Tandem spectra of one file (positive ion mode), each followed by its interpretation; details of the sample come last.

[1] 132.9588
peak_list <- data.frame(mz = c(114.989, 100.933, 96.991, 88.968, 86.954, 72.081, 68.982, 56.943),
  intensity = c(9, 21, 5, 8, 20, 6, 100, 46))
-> Likely inorganic or metal-containing ion. Eluted at 0.1 min.

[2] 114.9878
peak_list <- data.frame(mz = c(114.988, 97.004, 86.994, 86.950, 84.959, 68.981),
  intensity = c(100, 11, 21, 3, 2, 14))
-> Likely inorganic or metal-containing ion. A better scan would help confirm this. Eluted at 0.1 min.

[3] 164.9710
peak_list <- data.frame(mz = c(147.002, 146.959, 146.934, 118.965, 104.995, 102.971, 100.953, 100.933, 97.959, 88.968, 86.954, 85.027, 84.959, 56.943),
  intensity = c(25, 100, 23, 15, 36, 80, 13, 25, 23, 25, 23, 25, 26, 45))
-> Likely inorganic or metal-containing ion. Eluted at 0.1 min.

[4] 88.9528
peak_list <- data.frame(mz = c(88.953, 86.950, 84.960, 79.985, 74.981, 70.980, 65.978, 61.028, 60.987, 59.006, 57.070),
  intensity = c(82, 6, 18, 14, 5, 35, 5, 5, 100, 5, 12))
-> Likely inorganic or metal-containing ion. Eluted at 0.1 min.

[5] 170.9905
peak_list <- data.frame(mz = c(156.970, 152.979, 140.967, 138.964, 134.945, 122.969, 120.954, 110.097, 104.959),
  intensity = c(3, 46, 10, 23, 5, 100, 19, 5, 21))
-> Likely inorganic or metal-containing ion. Eluted at 0.1 min.

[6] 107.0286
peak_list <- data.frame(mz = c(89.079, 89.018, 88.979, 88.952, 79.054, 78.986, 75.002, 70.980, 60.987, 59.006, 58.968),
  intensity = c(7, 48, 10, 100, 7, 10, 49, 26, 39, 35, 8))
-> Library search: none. Formula: undetermined. Precursor loses H2O to 89.018, CH4O to 75.002, C2H6O to 60.987. Eluted at 0.1 min.

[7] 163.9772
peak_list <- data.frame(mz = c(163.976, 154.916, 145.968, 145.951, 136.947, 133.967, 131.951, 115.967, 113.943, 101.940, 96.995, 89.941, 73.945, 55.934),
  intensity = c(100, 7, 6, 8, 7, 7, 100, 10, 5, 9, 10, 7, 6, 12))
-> Likely inorganic or metal-containing ion. Eluted at 0.1 min.

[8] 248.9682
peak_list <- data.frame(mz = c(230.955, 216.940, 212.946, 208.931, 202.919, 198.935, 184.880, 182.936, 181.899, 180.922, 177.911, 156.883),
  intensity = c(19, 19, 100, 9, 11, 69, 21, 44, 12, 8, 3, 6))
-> Likely inorganic or metal-containing ion. Eluted at 0.1 min.

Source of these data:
Mass spectrometer: 6545 Q-TOF LC/MS
Run type: blank
Title: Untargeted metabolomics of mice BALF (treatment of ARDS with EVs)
